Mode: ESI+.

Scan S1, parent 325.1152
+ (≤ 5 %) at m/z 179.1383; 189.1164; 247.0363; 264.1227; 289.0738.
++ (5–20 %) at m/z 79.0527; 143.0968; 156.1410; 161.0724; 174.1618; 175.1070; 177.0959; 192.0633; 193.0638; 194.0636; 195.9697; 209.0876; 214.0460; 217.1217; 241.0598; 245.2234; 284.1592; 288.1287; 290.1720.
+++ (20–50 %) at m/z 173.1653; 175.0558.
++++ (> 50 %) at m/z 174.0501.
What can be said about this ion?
Best ion formula, uncertain: C16H18N2NaO4+. Another ion of the same compound would help confirm this. Much of the strong signal is not assigned to this ion. Retention time: 0.7 min.

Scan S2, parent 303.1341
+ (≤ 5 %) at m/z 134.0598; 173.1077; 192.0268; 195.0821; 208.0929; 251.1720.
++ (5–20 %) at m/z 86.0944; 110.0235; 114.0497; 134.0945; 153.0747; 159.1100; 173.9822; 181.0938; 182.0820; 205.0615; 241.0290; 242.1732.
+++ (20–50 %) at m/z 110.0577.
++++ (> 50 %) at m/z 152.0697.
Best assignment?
Possibly a dimer of the ion at 152.0697. Low-mass fragments fit 152.0697 C8H10NO2+, 110.0235 C5H4NO2+. Retention time: 0.8 min.

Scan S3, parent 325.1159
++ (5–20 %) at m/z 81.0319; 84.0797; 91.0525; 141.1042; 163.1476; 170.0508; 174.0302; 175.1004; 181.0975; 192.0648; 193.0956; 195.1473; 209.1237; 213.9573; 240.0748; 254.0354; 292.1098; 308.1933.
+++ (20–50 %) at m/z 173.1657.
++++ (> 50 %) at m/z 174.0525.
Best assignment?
Low-mass fragments fit 84.0797 C5H10N+. Retention time: 0.7 min.

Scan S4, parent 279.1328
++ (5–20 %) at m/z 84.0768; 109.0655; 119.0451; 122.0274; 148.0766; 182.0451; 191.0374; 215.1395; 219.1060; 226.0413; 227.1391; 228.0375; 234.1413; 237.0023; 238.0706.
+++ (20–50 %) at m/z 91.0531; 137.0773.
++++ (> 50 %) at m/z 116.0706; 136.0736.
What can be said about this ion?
Best ion formula, uncertain: C14H19N2O4+. Retention time: 0.7 min.

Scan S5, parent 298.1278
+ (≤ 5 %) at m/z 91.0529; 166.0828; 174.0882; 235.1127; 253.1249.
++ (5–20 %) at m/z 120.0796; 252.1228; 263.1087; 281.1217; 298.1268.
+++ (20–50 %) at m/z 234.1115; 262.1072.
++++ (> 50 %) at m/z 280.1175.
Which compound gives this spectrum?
C14H20NO6+; most likely C14H19NO6 as [M+H]+. No structure assigned. Retention time: 0.6 min.

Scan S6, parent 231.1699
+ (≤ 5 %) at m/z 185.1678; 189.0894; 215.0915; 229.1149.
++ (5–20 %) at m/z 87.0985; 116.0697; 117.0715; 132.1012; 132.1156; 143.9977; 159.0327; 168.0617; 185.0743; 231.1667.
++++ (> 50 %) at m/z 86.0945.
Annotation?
Composition C11H23N2O3+; not identified further. This scan alone may not settle the call. Much of the strong signal is not assigned to this ion. Retention time: 0.8 min.

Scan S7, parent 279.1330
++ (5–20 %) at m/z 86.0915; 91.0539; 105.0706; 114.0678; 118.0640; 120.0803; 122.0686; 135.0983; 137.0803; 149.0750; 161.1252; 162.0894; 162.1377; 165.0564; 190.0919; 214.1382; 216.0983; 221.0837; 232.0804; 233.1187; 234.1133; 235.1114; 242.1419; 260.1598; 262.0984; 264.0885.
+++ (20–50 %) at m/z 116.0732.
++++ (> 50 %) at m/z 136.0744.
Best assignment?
C14H19N2O4+; most likely C14H18N2O4 as [M+H]+. No structure assigned. Retention time: 0.6 min.

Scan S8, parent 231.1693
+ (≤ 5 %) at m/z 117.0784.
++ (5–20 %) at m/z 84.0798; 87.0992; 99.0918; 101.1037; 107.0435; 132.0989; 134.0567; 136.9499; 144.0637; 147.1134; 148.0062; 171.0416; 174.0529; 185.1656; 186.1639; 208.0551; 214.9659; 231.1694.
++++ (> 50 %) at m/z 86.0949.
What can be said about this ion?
C11H23N2O3+; most likely C11H22N2O3 as [M+H]+. No structure assigned. Much of the strong signal is not assigned to this ion. Retention time: 0.7 min.

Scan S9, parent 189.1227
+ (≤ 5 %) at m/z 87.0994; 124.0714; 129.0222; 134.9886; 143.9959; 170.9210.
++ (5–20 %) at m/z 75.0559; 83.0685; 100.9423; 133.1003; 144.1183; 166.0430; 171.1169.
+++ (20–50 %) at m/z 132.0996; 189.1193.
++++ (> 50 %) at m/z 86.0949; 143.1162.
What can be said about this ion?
Likely Gly-Leu, CC(C)CC(NC(=O)CN)C(=O)O or a close isomer (C8H16N2O3, [M+H]+). This scan alone may not settle the call. (p = 0.73). Retention time: 0.6 min.
Fragment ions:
  143.1162 C7H15N2O+ (loss of CH2O2)
  86.0949 C5H12N+
Candidates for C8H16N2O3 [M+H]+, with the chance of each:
  Gly-Leu, CC(C)CC(NC(=O)CN)C(=O)O (73%)
  Gly-Ile, CCC(C)C(NC(=O)CN)C(=O)O (3%)
  not listed (24%)

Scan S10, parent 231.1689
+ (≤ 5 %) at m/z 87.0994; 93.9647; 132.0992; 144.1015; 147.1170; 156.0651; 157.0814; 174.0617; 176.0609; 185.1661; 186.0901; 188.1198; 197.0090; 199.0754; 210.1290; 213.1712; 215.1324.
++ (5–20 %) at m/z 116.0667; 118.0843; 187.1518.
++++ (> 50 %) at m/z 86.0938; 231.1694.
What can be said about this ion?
C11H23N2O3+; most likely C11H22N2O3 as [M+H]+. No structure assigned. Much of the strong signal is not assigned to this ion. Retention time: 0.7 min.

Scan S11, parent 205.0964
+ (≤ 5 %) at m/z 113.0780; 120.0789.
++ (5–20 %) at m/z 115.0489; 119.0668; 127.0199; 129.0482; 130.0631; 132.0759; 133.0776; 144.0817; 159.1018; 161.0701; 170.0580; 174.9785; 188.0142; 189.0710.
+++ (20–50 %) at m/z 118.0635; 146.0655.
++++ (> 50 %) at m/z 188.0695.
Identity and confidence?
C11H13N2O2+; most likely C11H12N2O2 as [M+H]+. No structure assigned. (p = 0.81). Retention time: 1.0 min.
Fragment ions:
  188.0695 C11H10NO2+ (loss of NH3)
  170.0580 C11H8NO+ (loss of H2O + NH3)
  161.0701 C9H9N2O+ (loss of C2H4O)
  118.0635 C8H8N+ (loss of C3H5NO2)
  115.0489 C4H7N2O2+ (loss of C7H6)

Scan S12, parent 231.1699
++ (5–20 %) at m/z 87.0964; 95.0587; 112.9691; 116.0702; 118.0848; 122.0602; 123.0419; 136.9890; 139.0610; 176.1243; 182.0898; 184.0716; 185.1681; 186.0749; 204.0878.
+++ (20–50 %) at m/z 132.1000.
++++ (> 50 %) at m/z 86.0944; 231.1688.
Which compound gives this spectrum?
C11H23N2O3+; most likely C11H22N2O3 as [M+H]+. No structure assigned. Much of the strong signal is not assigned to this ion. Retention time: 0.9 min.

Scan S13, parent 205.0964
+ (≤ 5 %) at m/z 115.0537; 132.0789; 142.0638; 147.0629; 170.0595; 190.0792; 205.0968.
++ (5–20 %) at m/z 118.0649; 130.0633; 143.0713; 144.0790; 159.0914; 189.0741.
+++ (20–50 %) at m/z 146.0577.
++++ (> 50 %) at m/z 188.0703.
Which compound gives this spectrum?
Likely Tryptophan, NC(Cc1c[nH]c2ccccc12)C(=O)O (C11H12N2O2, [M+H]+). (p = 0.83). Retention time: 0.9 min.
Fragment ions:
  205.0968 precursor
  188.0703 C11H10NO2+ (loss of NH3)
  159.0914 C10H11N2+ tryptophan immonium
  144.0790 C10H10N+ (loss of CH3NO2)
  130.0633 C9H8N+ indolylmethyl (quinolinium)
  118.0649 C8H8N+ (loss of C3H5NO2)
  115.0537 C9H7+ (loss of C2H6N2O2)
Candidates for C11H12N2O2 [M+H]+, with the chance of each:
  Tryptophan, NC(Cc1c[nH]c2ccccc12)C(=O)O (83%)
  not listed (17%)

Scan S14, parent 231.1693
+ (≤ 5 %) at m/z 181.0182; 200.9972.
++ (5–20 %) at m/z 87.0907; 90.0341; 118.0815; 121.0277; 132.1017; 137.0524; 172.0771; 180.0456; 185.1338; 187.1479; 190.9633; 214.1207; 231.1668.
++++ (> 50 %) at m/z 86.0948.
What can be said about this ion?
Composition C11H23N2O3+; not identified further. This scan alone may not settle the call. Much of the strong signal is not assigned to this ion. Retention time: 0.7 min.

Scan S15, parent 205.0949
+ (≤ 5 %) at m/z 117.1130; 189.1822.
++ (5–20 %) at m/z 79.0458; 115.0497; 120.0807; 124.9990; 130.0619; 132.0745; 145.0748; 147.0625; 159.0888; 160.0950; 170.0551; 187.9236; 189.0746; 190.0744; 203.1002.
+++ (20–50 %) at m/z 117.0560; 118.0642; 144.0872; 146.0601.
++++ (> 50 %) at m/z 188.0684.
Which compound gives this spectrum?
Mass differences fit NH3 to 188.0684, CH2O2 to 159.0888. Low-mass fragments fit 145.0748 C9H9N2+, 118.0642 C8H8N+, 115.0497 C4H7N2O2+. Retention time: 0.8 min.

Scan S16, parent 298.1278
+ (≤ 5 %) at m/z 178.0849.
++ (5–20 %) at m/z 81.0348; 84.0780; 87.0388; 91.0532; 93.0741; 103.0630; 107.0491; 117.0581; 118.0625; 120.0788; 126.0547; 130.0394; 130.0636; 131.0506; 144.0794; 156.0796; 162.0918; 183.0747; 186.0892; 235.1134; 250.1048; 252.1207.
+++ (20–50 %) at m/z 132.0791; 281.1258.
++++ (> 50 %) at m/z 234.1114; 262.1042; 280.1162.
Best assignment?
C14H20NO6+; most likely C14H19NO6 as [M+H]+. No structure assigned. This scan alone may not settle the call. (p = 0.92). Retention time: 0.6 min.
Fragment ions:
  280.1162 C14H18NO5+ (loss of H2O)
  252.1207 C13H18NO4+ (loss of CH2O2)
  250.1048 C13H16NO4+ (loss of CH4O2)
  234.1114 C13H16NO3+ (loss of CH2O2 + H2O)
  186.0892 C12H12NO+
  178.0849 C10H12NO2+
  156.0796 C11H10N+
  144.0794 C10H10N+
  132.0791 C9H10N+
  130.0636 C9H8N+
  126.0547 C6H8NO2+
  107.0491 C7H7O+
  91.0532 C7H7+
Candidates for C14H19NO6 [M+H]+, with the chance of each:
  O=C(O)C(Cc1ccccc1)NCC1(O)OCC(O)C1O (20%)
  O=C(O)C(Cc1ccccc1)NCC(=O)C(O)C(O)CO (9%)
  not listed (71%)

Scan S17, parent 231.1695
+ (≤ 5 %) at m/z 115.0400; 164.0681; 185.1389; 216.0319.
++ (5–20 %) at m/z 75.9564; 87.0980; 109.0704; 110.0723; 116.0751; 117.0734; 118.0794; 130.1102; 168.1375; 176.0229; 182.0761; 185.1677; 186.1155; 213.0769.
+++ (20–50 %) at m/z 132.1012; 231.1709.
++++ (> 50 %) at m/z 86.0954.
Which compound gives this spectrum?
C11H23N2O3+; most likely C11H22N2O3 as [M+H]+. No structure assigned. This scan alone may not settle the call. (p = 0.92). Retention time: 0.8 min.
Fragment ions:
  231.1709 precursor
  168.1375 C10H18NO+ (loss of CH5NO2)
  132.1012 C6H14NO2+ (loss of C5H9NO)
  86.0954 C5H12N+

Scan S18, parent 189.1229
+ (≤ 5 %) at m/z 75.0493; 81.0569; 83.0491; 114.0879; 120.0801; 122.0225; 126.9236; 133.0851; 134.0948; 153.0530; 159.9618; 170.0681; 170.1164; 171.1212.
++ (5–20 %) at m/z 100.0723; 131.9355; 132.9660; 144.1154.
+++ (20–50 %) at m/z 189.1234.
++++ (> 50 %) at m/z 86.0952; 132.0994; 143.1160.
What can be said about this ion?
C8H17N2O3+; most likely C8H16N2O3 as [M+H]+. No structure assigned. This scan alone may not settle the call. (p = 0.93). Retention time: 0.6 min.
Fragment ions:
  189.1234 precursor
  143.1160 C7H15N2O+ (loss of CH2O2)
  86.0952 C5H12N+
Candidates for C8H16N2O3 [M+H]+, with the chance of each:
  Gly-Ile, CCC(C)C(NC(=O)CN)C(=O)O (15%)
  not listed (85%)

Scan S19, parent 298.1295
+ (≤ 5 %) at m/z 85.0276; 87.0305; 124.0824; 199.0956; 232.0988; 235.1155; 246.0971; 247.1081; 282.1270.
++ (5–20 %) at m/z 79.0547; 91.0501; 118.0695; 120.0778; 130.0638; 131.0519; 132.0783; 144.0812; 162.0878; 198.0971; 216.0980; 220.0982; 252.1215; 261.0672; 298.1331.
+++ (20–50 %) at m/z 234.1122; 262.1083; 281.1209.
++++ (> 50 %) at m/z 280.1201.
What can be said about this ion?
Mass differences fit 2 H2O to 262.1083, CH2O2 + H2O to 234.1122. Low-mass fragments fit 130.0638 C9H8N+. Often a marker: 130.0638 (indole methylene); isomers are possible. Retention time: 0.5 min.

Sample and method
Sample origin: Homo sapiens
Instrument: maXis
Study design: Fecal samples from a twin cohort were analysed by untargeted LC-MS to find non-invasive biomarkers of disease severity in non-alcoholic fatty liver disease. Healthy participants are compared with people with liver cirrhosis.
Sample metadata: extract: methanol-water (1:1); method: reverse phase C18, ESI positive, maXis II; clinical group: liver cirrhosis; material: feces
Title: twin study
Keywords: fecal, NAFLD, twins
